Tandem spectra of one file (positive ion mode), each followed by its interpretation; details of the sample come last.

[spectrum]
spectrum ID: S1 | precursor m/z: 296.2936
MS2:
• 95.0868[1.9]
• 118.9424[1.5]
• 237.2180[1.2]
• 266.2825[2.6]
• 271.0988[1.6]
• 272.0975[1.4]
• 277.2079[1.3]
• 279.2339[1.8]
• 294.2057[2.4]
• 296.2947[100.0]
Ion formula probably C19H38NO+. Elutes at 348 s.

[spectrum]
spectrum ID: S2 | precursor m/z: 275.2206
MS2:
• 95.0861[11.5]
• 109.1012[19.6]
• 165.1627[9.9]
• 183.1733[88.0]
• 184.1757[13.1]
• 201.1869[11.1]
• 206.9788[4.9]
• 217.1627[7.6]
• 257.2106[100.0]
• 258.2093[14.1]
Lipid MG 12:0 (C15H30O4, [M+H]+); chains and positions are not fixed. A better scan would help confirm this. Elutes at 350 s.
Peak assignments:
  95.0861 = C7H11+ (loss of C8H20O4)
  109.1012 = C8H13+ (loss of C7H18O4)
  165.1627 = C12H21+ (loss of C3H10O4)
  183.1733 = C12H23O+ (loss of C3H8O3)
  257.2106 = C15H29O3+ (loss of H2O)

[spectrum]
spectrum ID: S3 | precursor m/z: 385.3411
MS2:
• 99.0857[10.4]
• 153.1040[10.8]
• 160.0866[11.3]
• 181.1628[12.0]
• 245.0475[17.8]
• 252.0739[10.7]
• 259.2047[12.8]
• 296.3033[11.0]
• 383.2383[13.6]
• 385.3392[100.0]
Ion formula probably C22H45N2O3+. A better scan would help confirm this. Elutes at 347 s.

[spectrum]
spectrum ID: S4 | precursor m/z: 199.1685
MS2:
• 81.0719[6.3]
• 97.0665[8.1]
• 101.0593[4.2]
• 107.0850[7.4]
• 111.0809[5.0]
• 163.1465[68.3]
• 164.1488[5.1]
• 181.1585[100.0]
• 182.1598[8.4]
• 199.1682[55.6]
[M+H]+ of C12H22O2; probably gamma-Dodecalactone, CCCCCCCCC1CCC(=O)O1 or a near isomer. Class: Lactones. Elutes at 348 s.
Peak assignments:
  101.0593 = C5H9O2+ (loss of C7H14)
  107.0850 = C8H11+ (loss of C4H12O2)
  111.0809 = C7H11O+ (loss of C5H12O)
  163.1465 = C12H19+ (loss of 2 H2O)
  181.1585 = C12H21O+ (loss of H2O)
  199.1682 = C12H23O2+ (precursor)
Ranked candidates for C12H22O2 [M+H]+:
  0.30 5-Dodecanolide, CCCCCCCC1CCCC(=O)O1
  0.09 gamma-Dodecalactone, CCCCCCCCC1CCC(=O)O1
  0.09 7-Hexyloxepan-2-one, CCCCCCC1CCCCC(=O)O1
  0.52 none of these

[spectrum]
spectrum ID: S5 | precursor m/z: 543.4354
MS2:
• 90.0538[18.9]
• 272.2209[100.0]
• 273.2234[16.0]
Likely formula C15H29NO3 ([2M+H]+, ion C30H59N2O6+). Another ion of the same compound would help confirm this. Elutes at 347 s.
Peak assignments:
  90.0538 = C3H8NO2+
  272.2209 = C15H30NO3+

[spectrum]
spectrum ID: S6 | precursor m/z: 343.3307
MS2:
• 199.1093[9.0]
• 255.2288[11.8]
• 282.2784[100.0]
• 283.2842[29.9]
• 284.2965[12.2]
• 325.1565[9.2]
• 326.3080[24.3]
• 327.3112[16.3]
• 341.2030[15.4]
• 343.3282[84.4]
Likely formula C20H42N2O2 ([M+H]+, ion C20H43N2O2+). Elutes at 349 s.
Peak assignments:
  255.2288 = C16H31O2+ (loss of C4H12N2)
  282.2784 = C18H36NO+ (loss of C2H7NO)
  343.3282 = C20H43N2O2+ (precursor)

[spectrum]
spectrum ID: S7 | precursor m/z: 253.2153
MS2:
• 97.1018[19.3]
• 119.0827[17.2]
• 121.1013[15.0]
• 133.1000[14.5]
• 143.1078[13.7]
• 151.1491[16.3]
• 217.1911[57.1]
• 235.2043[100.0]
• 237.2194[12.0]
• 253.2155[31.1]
Ion formula C16H29O2+; adduct and structure open. A better scan would help confirm this. Elutes at 348 s.
Peak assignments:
  97.1018 = C7H13+ (loss of C9H16O2)
  121.1013 = C9H13+ (loss of C7H16O2)
  133.1000 = C10H13+ (loss of C6H16O2)
  235.2043 = C16H27O+ (loss of H2O)
  253.2155 = C16H29O2+ (precursor)
Ranked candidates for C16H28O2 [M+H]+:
  0.06 O=C1CCCCC=CCCCCCCCCCO1
  0.05 C=CC1(C)CCC(C)(C(C)(O)CCC=C(C)C)O1
  0.03 CC12CCC3C(C)(C)C(O)CCC3(C)C1CCO2
  0.86 none of these

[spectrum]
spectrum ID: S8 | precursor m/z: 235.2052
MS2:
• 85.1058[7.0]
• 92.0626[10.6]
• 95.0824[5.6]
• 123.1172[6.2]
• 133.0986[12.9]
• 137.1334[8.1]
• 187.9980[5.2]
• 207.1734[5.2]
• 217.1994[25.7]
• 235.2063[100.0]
Ion formula probably C16H27O+. Elutes at 349 s.

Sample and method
Species: Homo sapiens
Mass spectrometer: maXis
Preparation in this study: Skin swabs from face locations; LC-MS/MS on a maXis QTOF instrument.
Material: facial skin swab
Time: day 14, 88 hours after use
Treatment: Colgate facial cleanser
Title: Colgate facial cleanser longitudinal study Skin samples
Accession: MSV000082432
